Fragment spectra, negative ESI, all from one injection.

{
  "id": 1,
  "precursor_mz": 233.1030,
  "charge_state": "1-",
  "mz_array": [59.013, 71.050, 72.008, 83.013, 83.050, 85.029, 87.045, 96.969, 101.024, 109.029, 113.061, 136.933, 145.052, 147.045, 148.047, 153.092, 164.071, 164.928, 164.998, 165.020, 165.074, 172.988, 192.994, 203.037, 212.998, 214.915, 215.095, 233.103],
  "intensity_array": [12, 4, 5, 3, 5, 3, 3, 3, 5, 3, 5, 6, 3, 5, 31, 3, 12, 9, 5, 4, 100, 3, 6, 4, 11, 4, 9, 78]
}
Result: No confident formula. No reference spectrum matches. The spectrum may be mixed. RT = 5.0 min Collision energy 40.

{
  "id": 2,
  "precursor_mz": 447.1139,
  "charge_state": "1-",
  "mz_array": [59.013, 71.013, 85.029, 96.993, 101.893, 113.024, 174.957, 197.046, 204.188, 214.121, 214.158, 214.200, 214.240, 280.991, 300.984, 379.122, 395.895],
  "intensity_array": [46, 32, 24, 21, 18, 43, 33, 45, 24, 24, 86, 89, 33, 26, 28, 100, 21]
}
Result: No confident formula. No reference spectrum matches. RT = 5.0 min Collision energy 40.

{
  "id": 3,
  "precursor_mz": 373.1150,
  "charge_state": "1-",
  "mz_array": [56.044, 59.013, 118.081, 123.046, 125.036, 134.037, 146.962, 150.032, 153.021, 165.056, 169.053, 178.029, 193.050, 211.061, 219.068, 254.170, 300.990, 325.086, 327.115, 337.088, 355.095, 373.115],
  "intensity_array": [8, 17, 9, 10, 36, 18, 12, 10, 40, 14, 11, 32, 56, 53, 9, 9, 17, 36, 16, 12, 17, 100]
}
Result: Precursor loses C6H10O5 to 211.061, C6H12O6 to 193.050. No confident formula. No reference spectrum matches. RT = 5.0 min Collision energy 40.

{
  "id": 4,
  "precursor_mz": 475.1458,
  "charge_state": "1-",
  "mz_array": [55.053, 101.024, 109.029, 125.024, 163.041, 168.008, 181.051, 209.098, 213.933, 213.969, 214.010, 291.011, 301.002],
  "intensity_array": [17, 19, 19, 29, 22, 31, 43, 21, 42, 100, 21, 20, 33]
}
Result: No confident formula. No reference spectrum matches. RT = 5.0 min Collision energy 40.

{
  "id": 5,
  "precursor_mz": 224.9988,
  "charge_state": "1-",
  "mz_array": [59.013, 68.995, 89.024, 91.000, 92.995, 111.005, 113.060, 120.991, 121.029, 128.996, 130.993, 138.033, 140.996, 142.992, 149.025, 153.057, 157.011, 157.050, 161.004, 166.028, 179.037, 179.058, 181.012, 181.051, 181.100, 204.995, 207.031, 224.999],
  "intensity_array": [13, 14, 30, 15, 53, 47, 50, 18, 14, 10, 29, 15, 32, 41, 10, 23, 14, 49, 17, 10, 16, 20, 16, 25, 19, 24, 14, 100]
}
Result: No confident formula. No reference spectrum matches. The spectrum may be mixed. RT = 5.1 min Collision energy 40.

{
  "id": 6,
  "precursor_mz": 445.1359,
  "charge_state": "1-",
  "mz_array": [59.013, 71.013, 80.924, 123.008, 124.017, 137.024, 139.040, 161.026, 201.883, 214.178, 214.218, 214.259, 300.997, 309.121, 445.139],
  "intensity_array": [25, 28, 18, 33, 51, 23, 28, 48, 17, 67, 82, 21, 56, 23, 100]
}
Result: No confident formula. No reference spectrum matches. RT = 5.1 min Collision energy 40.

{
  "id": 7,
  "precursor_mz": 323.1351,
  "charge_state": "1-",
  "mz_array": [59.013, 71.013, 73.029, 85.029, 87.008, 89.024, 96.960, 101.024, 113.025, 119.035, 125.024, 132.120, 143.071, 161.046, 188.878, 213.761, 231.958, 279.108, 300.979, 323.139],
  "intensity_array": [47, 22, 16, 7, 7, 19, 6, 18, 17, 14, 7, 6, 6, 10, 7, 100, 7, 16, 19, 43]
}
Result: Ion formula probably C13H23O9-. The spectrum may be mixed. RT = 5.0 min Collision energy 40.
Fragment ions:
279.108 C11H19O8-
143.071 C7H11O3-
125.024 C6H5O3-
119.035 C4H7O4-
113.025 C5H5O3-
101.024 C4H5O3-
89.024 C3H5O3-
87.008 C3H3O3-
85.029 C4H5O2-
73.029 C3H5O2-
71.013 C3H3O2-
59.013 C2H3O2-

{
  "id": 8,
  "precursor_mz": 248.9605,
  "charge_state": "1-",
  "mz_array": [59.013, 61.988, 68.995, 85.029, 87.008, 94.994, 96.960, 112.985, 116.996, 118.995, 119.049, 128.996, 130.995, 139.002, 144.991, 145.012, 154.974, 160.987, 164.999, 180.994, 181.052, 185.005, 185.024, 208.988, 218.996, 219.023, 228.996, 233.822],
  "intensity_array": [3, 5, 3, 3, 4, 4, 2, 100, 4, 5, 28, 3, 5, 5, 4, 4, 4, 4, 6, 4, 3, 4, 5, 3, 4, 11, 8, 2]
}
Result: Probably not a sample metabolite as such: salt cluster ion, C4H4O8Na3-. The spectrum may be mixed. RT = 5.0 min Collision energy 40.

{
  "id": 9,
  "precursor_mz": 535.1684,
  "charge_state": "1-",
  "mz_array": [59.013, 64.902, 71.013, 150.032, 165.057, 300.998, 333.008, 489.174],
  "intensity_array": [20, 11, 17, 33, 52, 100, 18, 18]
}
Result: Ion formula probably C22H31O15-. This scan alone may not settle the call. Some main peaks are unassigned, so the spectrum may be mixed. RT = 5.1 min Collision energy 40.

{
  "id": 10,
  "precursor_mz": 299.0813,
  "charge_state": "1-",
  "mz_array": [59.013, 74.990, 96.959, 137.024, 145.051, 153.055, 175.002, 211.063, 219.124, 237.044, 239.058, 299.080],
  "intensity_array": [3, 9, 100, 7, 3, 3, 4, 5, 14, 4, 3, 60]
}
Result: Ion formula probably C10H19O8S-. RT = 5.0 min Collision energy 40.
Fragment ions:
299.080 C10H19O8S- precursor
211.063 C7H15O5S-
137.024 C7H5O3-
96.959 HO4S-
74.990 C2H3OS-

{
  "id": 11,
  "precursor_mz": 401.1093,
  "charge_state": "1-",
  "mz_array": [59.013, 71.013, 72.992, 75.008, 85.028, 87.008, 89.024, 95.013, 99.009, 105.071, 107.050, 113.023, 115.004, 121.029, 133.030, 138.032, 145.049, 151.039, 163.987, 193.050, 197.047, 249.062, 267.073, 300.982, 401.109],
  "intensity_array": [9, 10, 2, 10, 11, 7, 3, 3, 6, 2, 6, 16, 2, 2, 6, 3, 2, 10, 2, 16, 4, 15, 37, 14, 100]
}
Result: No confident formula. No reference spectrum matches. RT = 5.1 min Collision energy 40.

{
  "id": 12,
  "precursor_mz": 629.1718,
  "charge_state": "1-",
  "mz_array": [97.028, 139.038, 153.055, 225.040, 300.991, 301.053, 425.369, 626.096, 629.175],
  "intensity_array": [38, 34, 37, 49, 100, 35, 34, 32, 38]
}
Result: Ion formula probably C25H34NaO17-. This ion alone may not settle the call. RT = 5.0 min Collision energy 40.

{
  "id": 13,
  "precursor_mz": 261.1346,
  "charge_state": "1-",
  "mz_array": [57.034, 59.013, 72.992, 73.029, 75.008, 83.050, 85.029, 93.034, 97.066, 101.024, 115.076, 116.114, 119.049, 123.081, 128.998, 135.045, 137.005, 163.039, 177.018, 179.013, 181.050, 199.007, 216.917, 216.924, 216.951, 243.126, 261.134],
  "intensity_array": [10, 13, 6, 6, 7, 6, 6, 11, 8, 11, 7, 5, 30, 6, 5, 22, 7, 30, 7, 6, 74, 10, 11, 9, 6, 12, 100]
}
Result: No confident formula. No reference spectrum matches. The spectrum may be mixed. RT = 5.1 min Collision energy 40.

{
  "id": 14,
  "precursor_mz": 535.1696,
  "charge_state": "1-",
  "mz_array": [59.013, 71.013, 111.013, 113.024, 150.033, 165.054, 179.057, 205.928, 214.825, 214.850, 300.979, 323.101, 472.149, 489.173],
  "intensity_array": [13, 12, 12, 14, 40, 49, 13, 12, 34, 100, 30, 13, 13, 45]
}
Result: The ion is C22H31O15-. This scan alone may not settle the call. Some main peaks are unassigned, so the spectrum may be mixed. RT = 5.0 min Collision energy 40.

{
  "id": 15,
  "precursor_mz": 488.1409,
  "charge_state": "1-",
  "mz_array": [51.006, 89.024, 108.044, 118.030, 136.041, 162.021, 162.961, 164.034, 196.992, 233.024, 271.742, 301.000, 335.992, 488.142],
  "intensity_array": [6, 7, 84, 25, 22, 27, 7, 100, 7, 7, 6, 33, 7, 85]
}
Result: Precursor loses C12H20O10 to 164.034. No confident formula. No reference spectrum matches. RT = 5.0 min Collision energy 40.

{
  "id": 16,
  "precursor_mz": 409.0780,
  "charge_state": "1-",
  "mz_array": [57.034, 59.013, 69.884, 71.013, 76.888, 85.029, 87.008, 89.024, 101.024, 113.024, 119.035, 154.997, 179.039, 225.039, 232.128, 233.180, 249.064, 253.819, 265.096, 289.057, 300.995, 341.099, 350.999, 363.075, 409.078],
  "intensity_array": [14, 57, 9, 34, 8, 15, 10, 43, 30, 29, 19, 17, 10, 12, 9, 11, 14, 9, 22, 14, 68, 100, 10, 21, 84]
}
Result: No confident formula. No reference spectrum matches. RT = 5.1 min Collision energy 40.

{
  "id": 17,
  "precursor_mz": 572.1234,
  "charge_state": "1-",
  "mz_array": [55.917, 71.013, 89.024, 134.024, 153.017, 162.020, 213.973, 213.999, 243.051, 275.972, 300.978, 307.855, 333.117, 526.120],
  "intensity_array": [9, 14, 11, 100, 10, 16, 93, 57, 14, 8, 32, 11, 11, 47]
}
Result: Ion formula probably C21H27NNaO16-. This ion alone may not settle the call. RT = 5.1 min Collision energy 40.
Fragment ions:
333.117 C14H21O9-
300.978 C8H6NaO11-
243.051 C13H9NO4-•
134.024 C7H4NO2-
89.024 C3H5O3-
71.013 C3H3O2-

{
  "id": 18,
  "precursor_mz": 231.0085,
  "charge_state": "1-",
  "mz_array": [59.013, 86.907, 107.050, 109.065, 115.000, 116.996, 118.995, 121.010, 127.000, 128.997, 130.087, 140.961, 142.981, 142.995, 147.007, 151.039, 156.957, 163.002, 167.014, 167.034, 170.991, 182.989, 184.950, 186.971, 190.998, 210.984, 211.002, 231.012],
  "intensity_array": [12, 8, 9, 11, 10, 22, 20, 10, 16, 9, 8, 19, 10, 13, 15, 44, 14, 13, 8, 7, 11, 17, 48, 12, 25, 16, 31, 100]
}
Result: Precursor loses HF to 211.002. No confident formula. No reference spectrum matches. The spectrum may be mixed. RT = 5.1 min Collision energy 40.

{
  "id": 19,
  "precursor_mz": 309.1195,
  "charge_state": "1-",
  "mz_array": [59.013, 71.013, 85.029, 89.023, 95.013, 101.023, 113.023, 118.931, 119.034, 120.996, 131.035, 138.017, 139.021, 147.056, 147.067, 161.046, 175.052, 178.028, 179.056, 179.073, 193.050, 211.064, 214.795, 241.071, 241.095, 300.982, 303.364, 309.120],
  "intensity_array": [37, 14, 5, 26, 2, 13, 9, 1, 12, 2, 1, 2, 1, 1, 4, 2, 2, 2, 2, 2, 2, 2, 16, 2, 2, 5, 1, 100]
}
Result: No confident formula. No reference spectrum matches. RT = 5.1 min Collision energy 40.

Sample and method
Organism or sample type: Triticum aestivum
MS platform: Thermo Q Exactive HF-X Orbitrap
Extract: 80% methanol
Strain: Zhengmai 7698
Method: negative polarity, C18
Material: grain
Sample: chromatography: Reversed phase; Thermo Hypersil GOLD C18 (100 x 2.1mm, 1.9um); sample source: wheat grains
Data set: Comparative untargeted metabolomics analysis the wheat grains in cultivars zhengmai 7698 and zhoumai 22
